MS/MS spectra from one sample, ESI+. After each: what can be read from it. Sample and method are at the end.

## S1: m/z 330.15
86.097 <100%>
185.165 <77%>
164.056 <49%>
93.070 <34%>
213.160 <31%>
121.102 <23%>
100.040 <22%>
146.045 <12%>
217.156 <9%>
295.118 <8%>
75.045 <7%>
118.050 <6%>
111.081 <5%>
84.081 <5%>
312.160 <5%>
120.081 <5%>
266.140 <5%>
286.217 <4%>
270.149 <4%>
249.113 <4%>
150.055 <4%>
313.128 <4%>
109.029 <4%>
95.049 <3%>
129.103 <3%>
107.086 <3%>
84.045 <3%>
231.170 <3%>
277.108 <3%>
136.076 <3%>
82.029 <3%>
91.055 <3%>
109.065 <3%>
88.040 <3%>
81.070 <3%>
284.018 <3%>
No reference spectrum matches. Formula: undetermined. Small ions: 121.102 C9H13+, 118.050 C4H8NO3+, 111.081 C7H11O+, 100.040 C4H6NO2+, 93.070 C7H9+, 86.097 C5H12N+, 75.045 C3H7O2+. It comes off at 220 s.

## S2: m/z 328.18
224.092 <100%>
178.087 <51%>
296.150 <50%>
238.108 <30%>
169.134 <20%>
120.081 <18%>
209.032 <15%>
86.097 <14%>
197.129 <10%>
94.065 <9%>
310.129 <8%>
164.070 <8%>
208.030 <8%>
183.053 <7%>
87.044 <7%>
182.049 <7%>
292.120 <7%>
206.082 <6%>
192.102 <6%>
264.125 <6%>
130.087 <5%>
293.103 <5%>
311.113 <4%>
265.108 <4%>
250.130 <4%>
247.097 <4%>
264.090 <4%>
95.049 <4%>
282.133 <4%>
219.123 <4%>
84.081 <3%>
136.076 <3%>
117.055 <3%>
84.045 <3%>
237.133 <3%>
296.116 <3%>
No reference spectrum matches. Formula: undetermined. Small ions: 169.134 C9H17N2O+, 120.081 C8H10N+, 94.065 C6H8N+, 87.044 C4H7O2+, 86.097 C5H12N+. It comes off at 220 s.

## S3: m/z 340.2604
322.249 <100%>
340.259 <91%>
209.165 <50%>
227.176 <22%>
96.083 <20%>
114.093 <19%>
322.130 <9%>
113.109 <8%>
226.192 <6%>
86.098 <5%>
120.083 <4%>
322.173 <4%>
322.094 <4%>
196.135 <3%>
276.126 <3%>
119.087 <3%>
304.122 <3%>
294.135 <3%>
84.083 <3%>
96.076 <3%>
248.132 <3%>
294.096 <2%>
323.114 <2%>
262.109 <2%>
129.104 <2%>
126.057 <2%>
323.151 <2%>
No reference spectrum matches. Formula: undetermined. It comes off at 222 s.

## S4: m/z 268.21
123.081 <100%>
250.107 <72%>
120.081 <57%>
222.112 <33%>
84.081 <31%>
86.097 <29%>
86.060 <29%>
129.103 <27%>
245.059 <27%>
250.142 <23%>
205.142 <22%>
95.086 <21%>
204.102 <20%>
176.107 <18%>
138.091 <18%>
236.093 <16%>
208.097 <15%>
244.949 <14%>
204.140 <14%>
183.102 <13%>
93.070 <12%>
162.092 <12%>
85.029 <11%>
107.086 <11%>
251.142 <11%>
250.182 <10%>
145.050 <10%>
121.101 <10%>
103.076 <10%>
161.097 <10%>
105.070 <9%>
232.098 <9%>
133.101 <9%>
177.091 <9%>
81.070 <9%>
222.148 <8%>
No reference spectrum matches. Formula: undetermined. Small ions: 129.103 C6H13N2O+, 121.101 C9H13+, 107.086 C8H11+, 95.086 C7H11+, 93.070 C7H9+, 86.097 C5H12N+, 84.081 C5H10N+, 81.070 C6H9+. It comes off at 224 s.

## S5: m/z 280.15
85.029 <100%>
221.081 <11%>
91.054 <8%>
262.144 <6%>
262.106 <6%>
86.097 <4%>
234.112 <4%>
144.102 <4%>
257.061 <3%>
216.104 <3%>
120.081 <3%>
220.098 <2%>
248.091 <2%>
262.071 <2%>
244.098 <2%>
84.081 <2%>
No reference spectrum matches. Formula: undetermined. Small ions: 91.054 C7H7+, 85.029 C4H5O2+. It comes off at 224 s.

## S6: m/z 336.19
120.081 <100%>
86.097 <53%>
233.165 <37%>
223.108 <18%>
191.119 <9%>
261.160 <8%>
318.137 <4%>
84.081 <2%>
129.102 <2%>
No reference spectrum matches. Formula: undetermined. Small ions: 120.081 C8H10N+, 86.097 C5H12N+. It comes off at 225 s.

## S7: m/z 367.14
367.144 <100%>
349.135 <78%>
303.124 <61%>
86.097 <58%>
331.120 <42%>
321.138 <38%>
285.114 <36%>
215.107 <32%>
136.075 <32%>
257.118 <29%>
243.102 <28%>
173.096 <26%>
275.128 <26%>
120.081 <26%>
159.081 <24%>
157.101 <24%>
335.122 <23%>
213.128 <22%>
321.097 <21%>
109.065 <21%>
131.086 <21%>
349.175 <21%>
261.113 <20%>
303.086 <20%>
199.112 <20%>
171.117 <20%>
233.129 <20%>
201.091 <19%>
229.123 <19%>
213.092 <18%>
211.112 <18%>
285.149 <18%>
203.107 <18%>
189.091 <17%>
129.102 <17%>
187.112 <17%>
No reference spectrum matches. Formula: undetermined. Small ions: 171.117 C13H15+, 157.101 C12H13+, 131.086 C10H11+, 129.102 C6H13N2O+, 120.081 C8H10N+, 109.065 C7H9O+, 86.097 C5H12N+. It comes off at 227 s.

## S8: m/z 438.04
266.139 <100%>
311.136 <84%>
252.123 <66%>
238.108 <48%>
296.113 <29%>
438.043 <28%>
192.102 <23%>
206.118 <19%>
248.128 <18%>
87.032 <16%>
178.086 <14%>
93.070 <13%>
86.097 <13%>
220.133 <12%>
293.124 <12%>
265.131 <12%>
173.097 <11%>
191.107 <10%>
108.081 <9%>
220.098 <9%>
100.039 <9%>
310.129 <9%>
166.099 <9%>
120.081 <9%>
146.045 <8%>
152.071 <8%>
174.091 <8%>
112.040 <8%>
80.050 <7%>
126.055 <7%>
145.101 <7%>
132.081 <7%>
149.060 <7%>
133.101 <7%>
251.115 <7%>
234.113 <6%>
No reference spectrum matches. Formula: undetermined. Small ions: 152.071 C8H10NO2+, 145.101 C11H13+, 133.101 C10H13+, 132.081 C9H10N+, 126.055 C6H8NO2+, 120.081 C8H10N+, 112.040 C5H6NO2+, 108.081 C7H10N+, 100.039 C4H6NO2+, 93.070 C7H9+, 86.097 C5H12N+, 80.050 C5H6N+. It comes off at 227 s.

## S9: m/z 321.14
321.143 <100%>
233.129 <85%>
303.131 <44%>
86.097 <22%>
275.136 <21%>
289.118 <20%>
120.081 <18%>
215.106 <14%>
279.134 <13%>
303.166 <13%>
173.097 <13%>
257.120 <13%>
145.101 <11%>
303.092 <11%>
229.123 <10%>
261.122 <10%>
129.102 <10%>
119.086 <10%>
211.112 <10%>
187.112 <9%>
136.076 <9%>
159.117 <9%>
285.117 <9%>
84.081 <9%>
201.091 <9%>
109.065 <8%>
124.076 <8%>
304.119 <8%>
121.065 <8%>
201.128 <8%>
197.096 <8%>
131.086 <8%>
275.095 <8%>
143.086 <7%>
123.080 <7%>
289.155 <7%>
Reads as calcium adduct ion (CaC11H27N3O3S+). It comes off at 228 s.

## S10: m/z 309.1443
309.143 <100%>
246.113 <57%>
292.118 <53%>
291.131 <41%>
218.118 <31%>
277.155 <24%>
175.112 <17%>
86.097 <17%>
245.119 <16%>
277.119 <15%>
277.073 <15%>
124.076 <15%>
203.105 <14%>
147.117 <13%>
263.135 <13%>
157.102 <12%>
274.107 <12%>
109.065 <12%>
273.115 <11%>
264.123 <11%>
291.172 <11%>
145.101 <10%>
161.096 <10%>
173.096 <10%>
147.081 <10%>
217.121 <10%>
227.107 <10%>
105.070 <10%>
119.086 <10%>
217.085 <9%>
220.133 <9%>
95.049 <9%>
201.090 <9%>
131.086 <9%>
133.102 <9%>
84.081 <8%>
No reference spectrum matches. Formula: undetermined. Small ions: 157.102 C12H13+, 147.117 C11H15+, 145.101 C11H13+, 133.102 C10H13+, 131.086 C10H11+, 124.076 C7H10NO+, 119.086 C9H11+, 109.065 C7H9O+, 105.070 C8H9+, 95.049 C6H7O+, 86.097 C5H12N+, 84.081 C5H10N+. It comes off at 229 s.

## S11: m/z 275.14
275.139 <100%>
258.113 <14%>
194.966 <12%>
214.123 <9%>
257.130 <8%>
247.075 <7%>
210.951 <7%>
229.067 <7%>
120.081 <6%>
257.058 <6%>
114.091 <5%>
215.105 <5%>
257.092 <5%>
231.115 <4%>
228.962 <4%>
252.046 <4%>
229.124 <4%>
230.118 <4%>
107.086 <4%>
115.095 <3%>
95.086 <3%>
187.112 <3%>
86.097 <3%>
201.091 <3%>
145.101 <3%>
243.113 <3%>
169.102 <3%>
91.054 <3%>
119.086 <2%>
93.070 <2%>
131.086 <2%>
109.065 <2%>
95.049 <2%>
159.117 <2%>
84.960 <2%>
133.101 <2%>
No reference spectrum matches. Formula: undetermined. Small ions: 159.117 C12H15+, 145.101 C11H13+, 133.101 C10H13+, 131.086 C10H11+, 120.081 C8H10N+, 119.086 C9H11+, 107.086 C8H11+, 95.086 C7H11+, 95.049 C6H7O+, 93.070 C7H9+, 91.054 C7H7+, 86.097 C5H12N+. It comes off at 230 s.

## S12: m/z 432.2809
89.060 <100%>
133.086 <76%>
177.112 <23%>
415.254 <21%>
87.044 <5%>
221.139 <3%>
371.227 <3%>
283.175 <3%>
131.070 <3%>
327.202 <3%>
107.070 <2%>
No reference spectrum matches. Formula: undetermined. Small ions: 89.060 C4H9O2+, 87.044 C4H7O2+. It comes off at 230 s.

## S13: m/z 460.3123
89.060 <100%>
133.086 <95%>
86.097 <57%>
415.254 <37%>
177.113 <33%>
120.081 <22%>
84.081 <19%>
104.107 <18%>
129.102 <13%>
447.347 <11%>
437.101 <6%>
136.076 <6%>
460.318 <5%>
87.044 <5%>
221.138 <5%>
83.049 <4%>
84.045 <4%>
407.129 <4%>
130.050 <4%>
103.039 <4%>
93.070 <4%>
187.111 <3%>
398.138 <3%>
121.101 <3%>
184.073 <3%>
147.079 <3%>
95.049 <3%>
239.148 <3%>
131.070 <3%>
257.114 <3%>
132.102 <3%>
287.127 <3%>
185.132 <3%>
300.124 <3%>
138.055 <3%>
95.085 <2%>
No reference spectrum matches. Formula: undetermined. Small ions: 120.081 C8H10N+, 104.107 C5H14NO+, 89.060 C4H9O2+, 86.097 C5H12N+, 84.081 C5H10N+. It comes off at 231 s.

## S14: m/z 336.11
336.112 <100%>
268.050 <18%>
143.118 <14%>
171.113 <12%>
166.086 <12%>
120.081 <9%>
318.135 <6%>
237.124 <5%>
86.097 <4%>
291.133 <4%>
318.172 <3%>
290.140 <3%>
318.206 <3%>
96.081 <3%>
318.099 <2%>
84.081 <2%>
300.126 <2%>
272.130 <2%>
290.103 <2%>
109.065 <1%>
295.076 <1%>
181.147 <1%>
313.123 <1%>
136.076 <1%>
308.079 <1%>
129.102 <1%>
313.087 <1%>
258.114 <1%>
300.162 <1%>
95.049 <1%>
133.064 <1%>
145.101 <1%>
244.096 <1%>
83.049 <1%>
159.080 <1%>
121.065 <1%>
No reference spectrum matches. Formula: undetermined. Small ions: 143.118 C7H15N2O+, 120.081 C8H10N+, 96.081 C6H10N+, 86.097 C5H12N+, 84.081 C5H10N+. It comes off at 232 s.

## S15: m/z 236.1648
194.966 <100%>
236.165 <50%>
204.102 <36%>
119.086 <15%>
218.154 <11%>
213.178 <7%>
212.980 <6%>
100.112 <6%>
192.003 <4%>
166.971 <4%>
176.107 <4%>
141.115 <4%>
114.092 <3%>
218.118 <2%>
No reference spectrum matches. Formula: undetermined. Small ions: 119.086 C9H11+, 100.112 C6H14N+. It comes off at 232 s.

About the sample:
Study organism: Pseudonitzschia
Mass spectrometer: Q-Exactive
Material: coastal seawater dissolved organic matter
Extract: unfiltered
Setting: coastal seawater site
Study: Pseudonitzschia Metabolomes
